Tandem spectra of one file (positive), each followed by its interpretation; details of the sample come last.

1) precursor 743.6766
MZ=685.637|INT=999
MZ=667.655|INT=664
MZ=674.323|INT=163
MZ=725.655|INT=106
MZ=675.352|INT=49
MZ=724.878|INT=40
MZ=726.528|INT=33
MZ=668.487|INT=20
Candidate ion formulas, none certain: C44H92N2O4P+ 0.09. tR 32.9 min.

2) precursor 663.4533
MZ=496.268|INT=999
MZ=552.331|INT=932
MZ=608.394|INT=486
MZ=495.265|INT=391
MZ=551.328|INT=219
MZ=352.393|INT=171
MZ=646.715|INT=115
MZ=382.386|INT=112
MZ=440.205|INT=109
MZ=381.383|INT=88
The ion is C42H64O4P+. tR 32.9 min.

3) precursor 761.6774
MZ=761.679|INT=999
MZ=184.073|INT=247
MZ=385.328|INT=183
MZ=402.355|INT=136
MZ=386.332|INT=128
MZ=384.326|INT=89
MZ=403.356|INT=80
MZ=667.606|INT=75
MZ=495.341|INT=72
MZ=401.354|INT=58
No confident match or formula. tR 32.9 min.

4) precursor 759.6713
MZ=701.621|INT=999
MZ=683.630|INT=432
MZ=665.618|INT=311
Candidate ion formulas, none certain: C44H92N2O5P+ 0.11. tR 33.0 min.

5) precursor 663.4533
MZ=608.436|INT=999 C39H61O3P+•
MZ=607.596|INT=220
MZ=646.676|INT=155
MZ=552.380|INT=149
MZ=645.692|INT=59
MZ=551.406|INT=45
MZ=629.662|INT=24
MZ=647.487|INT=22
[M+H]+ of C42H63O4P, probably Tris(2,4-di-tert-butylphenyl)phosphate, CC(C)(C)c1ccc(OP(=O)(Oc2ccc(C(C)(C)C)cc2C(C)(C)C)Oc2ccc(C(C)(C)C)cc2C(C)(C)C)c(C(C)(C)C)c1. Likely class: Organic phosphoric acids and derivatives. A better scan would help confirm this. tR 32.9 min.
Chance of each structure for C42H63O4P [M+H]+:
Tris(2,4-di-tert-butylphenyl)phosphate, CC(C)(C)c1ccc(OP(=O)(Oc2ccc(C(C)(C)C)cc2C(C)(C)C)Oc2ccc(C(C)(C)C)cc2C(C)(C)C)c(C(C)(C)C)c1 (0.77)
not listed (0.23)

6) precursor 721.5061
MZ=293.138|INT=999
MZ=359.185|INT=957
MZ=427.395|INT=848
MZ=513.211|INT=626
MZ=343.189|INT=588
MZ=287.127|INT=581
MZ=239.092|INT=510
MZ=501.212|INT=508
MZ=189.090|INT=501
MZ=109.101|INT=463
By mass alone: 109.101 C8H13+. tR 33.0 min.

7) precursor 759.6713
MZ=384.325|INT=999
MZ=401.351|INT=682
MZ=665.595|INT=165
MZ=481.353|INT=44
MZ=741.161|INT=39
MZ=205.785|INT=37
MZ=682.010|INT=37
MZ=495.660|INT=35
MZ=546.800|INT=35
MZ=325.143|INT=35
Candidate ion formulas, none certain: C44H92N2O5P+ 0.13. tR 33.0 min.

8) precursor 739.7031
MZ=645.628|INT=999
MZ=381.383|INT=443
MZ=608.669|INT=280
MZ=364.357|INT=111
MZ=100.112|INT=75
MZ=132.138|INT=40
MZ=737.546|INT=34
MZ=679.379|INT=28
Candidate ion formulas, none certain: C49H91N2O2+ 0.59. Assuming C49H91N2O2+: peaks explained: 645.628 C42H81N2O2+, 608.669 C41H86NO+, 381.383 C24H49N2O+, 364.357 C24H46NO+, 132.138 C7H18NO+, 100.112 C6H14N+. tR 32.9 min.

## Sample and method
Source given for the study: soil microbial community
MS platform: LTQ Orbitrap Velos Pro
Study design: Arid grassland soil was dried at 45 C for 7 days to simulate summer drought, then wet to 19% water content. The soil lipidome was profiled over the first 180 min after wet-up, compared with the dry soil at 0 min.
Preparation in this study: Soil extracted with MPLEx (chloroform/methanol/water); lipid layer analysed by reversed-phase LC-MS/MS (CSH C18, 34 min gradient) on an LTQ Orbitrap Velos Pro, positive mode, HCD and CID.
Time: 30 min after wet-up
Treatment: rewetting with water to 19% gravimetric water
Material: arid grassland soil
Method: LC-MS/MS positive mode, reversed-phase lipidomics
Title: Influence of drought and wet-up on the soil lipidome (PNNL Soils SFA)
